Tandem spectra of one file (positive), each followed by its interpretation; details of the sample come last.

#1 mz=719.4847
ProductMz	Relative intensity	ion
67.054	3
69.070	4
81.070	10	C6H9+
83.086	9	C6H11+
93.070	4	C7H9+
95.086	13	C7H11+
97.101	9	C7H13+
107.086	4	C8H11+
109.101	6	C8H13+
111.117	5	C8H15+
121.101	13	C9H13+
123.117	6	C9H15+
135.117	12	C10H15+
137.133	4	C10H17+
149.133	5	C11H17+
163.148	2
219.211	6	C16H27+
237.222	12	C16H29O+
311.258	15	C19H35O3+
547.472	100	C35H63O4+
Result: Best ion formula, uncertain: C38H72O10P+. Observed at 18.0 min.

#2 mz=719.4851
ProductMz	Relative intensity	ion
69.070	4	C5H9+
81.070	15	C6H9+
83.086	12	C6H11+
95.086	16	C7H11+
97.102	12	C7H13+
109.102	9	C8H13+
111.117	6	C8H15+
121.102	16	C9H13+
123.117	8	C9H15+
135.117	17	C10H15+
137.133	7	C10H17+
149.133	7	C11H17+
163.148	2
219.212	7
237.222	13	C16H29O+
311.259	17	C19H35O3+
547.472	100	C35H63O4+
Result: Best ion formula, uncertain: C38H72O10P+. Observed at 18.2 min.

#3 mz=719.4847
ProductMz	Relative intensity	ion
69.070	4
81.070	9	C6H9+
83.085	8	C6H11+
93.070	3
95.085	11	C7H11+
97.101	8	C7H13+
107.086	4
109.101	6	C8H13+
111.117	5	C8H15+
121.101	11	C9H13+
123.117	5	C9H15+
135.117	11	C10H15+
137.133	4	C10H17+
149.132	5	C11H17+
219.211	5	C16H27+
237.221	11	C16H29O+
311.258	14	C19H35O3+
547.472	100	C35H63O4+
548.475	34
Result: Best ion formula, uncertain: C38H72O10P+. Observed at 17.9 min.

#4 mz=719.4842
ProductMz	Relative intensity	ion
69.070	4	C5H9+
81.070	14	C6H9+
95.086	20	C7H11+
97.101	11	C7H13+
109.101	8	C8H13+
111.117	7	C8H15+
121.101	17	C9H13+
135.117	16	C10H15+
149.133	8	C11H17+
163.148	3
237.222	12	C16H29O+
311.259	16	C19H35O3+
547.472	100	C35H63O4+
Result: Best ion formula, uncertain: C38H72O10P+. Observed at 18.2 min.

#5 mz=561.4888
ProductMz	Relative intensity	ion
69.069	5
81.070	15	C6H9+
95.086	18	C7H11+
109.101	9	C8H13+
121.101	11	C9H13+
135.117	8	C10H15+
149.135	3
561.487	100	C36H65O4+ precursor
Result: Best ion formula, uncertain: C36H65O4+. Observed at 18.3 min.

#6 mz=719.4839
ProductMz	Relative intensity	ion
69.070	5	C5H9+
81.070	13	C6H9+
95.086	19	C7H11+
97.101	13	C7H13+
109.101	9	C8H13+
111.117	6	C8H15+
121.101	16	C9H13+
135.117	16	C10H15+
137.132	6	C10H17+
149.133	7	C11H17+
163.148	3
237.222	14	C16H29O+
311.258	18	C19H35O3+
547.471	100	C35H63O4+
Result: Best ion formula, uncertain: C38H72O10P+. Observed at 17.7 min.

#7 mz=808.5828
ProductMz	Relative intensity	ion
81.070	3
86.096	18	C5H12N+
121.101	3
146.982	100	C2H5NaO4P+
164.994	2
195.003	8	C3H9NaO6P+
301.220	10
603.534	9
625.517	8
639.501	5	C41H67O5+
808.581	75	C44H84NNaO8P+ precursor
Result: Ion C44H84NNaO8P+, likely [M+Na]+ of C44H84NO8P; structure open. Observed at 17.1 min.

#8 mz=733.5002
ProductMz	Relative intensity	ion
69.070	5	C5H9+
81.070	16	C6H9+
95.086	22	C7H11+
97.101	12	C7H13+
109.101	11	C8H13+
121.101	15	C9H13+
135.117	15	C10H15+
149.133	10	C11H17+
163.148	3
195.003	5
237.222	9	C16H29O+
251.238	8	C17H31O+
311.258	9	C19H35O3+
325.274	5	C20H37O3+
561.487	100	C36H65O4+
Result: Best ion formula, uncertain: C39H74O10P+. Observed at 18.3 min.

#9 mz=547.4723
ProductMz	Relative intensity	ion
69.070	5	C5H9+
81.070	14	C6H9+
95.086	18	C7H11+
97.101	8	C7H13+
109.102	7	C8H13+
121.102	15	C9H13+
135.117	9	C10H15+
149.133	4	C11H17+
547.472	100	C35H63O4+ precursor
Result: Ion formula C35H63O4+; adduct and structure open. A better scan would help confirm this. Observed at 18.2 min.

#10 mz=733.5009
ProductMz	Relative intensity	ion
69.070	6	C5H9+
81.070	13	C6H9+
95.086	21	C7H11+
97.101	14	C7H13+
109.101	11	C8H13+
111.117	7	C8H15+
121.101	15	C9H13+
123.117	7	C9H15+
135.117	14	C10H15+
137.132	6	C10H17+
149.132	8	C11H17+
163.148	3
219.210	5	C16H27+
251.238	8	C17H31O+
311.258	10	C19H35O3+
325.275	7	C20H37O3+
561.487	100	C36H65O4+
714.506	5
Result: Best ion formula, uncertain: C39H74O10P+. Observed at 18.3 min.

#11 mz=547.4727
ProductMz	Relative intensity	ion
69.070	6	C5H9+
81.070	17	C6H9+
95.085	21	C7H11+
109.101	9	C8H13+
121.101	16	C9H13+
135.117	12	C10H15+
149.133	4	C11H17+
547.471	100	C35H63O4+ precursor
Result: Ion formula C35H63O4+; adduct and structure open. Likely class: Glycerolipids. A better scan would help confirm this. Observed at 17.7 min.

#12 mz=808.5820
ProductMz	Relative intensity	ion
86.096	16	C5H12N+
146.982	100	C2H5NaO4P+
195.005	4
265.253	4	C18H33O+
301.220	12
603.534	8
625.517	7
639.502	7	C41H67O5+
808.581	75	C44H84NNaO8P+ precursor
Result: Ion C44H84NNaO8P+, likely [M+Na]+ of C44H84NO8P; structure open. A better scan would help confirm this. Observed at 17.2 min.

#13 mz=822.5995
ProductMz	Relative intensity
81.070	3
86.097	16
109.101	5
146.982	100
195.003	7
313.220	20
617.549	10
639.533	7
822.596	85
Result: By mass alone: 86.097 C5H12N+. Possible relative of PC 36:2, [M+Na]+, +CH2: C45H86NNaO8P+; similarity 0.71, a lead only. Observed at 17.2 min.

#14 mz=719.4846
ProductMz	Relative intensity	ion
69.070	4	C5H9+
81.069	16	C6H9+
95.085	22	C7H11+
97.101	14	C7H13+
109.101	11	C8H13+
111.117	7	C8H15+
121.101	18	C9H13+
135.117	18	C10H15+
149.132	8	C11H17+
237.221	15	C16H29O+
311.257	19	C19H35O3+
547.470	100	C35H63O4+
Result: Best ion formula, uncertain: C38H72O10P+. Observed at 17.7 min.

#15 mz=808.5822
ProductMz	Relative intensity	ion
81.070	3
86.097	21	C5H12N+
146.982	100	C2H5NaO4P+
195.003	8	C3H9NaO6P+
265.254	6
301.219	8
603.534	8
625.516	9
639.502	5
808.581	81	C44H84NNaO8P+ precursor
Result: Ion C44H84NNaO8P+, likely [M+Na]+ of C44H84NO8P; structure open. Observed at 17.1 min.

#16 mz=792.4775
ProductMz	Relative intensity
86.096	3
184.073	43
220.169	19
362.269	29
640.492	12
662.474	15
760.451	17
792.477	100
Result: Precursor loses CH4O to 760.451. By mass alone: 86.096 C5H12N+. Observed at 17.4 min.

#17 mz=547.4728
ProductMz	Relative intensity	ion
69.070	6	C5H9+
81.070	15	C6H9+
95.086	17	C7H11+
97.101	8	C7H13+
109.101	7	C8H13+
121.102	12	C9H13+
135.117	9	C10H15+
149.133	3	C11H17+
547.472	100	C35H63O4+ precursor
Result: Ion C35H63O4+, likely [M+H-H2O]+ of C35H64O5; structure open. A better scan would help confirm this. Observed at 17.7 min.

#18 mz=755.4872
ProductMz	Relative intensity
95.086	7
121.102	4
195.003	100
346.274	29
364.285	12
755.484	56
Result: Ion formula C41H72O10P+; adduct and structure open. A better scan would help confirm this. Observed at 18.4 min.

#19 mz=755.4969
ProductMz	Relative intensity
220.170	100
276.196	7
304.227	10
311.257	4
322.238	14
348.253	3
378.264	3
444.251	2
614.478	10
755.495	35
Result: Precursor loses C2H8NO4P to 614.478. Tentative formulas, best first: C40H72N2O9P+ (100% of fragment height). Observed at 17.1 min.

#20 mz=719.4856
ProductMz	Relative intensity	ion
69.070	5	C5H9+
81.070	15	C6H9+
83.086	12	C6H11+
95.086	16	C7H11+
97.101	12	C7H13+
109.101	10	C8H13+
111.117	7	C8H15+
121.101	17	C9H13+
123.117	6	C9H15+
135.117	15	C10H15+
137.133	6	C10H17+
149.133	7	C11H17+
163.149	3
219.212	8	C16H27+
237.222	15	C16H29O+
311.259	16	C19H35O3+
547.472	100	C35H63O4+
Result: Best ion formula, uncertain: C38H72O10P+. Observed at 17.7 min.

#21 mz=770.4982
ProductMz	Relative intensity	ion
95.086	4
125.000	3
184.073	15
289.216	8	C19H29O2+
311.258	9	C19H35O3+
318.242	3
332.259	4
348.254	15	C21H34NO3+
362.268	100
459.261	10
738.468	11	C38H70NNaO9P+
Result: Best ion formula, uncertain: C39H74NNaO10P+. Another ion of the same compound would help confirm this. Observed at 17.6 min.

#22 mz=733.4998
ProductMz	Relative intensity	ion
69.070	5	C5H9+
81.070	18	C6H9+
95.086	27	C7H11+
97.101	17	C7H13+
109.101	16	C8H13+
121.101	16	C9H13+
135.117	20	C10H15+
195.003	8
237.223	8
311.259	10	C19H35O3+
561.487	100	C36H65O4+
573.488	8	C37H65O4+
Result: Best ion formula, uncertain: C39H74O10P+. Observed at 18.3 min.

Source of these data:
Sample origin: Vibrio
Acquired on: impact II
Sample metadata: extract: Lyophilized; medium: agar; strain: Ps1-H3
Title: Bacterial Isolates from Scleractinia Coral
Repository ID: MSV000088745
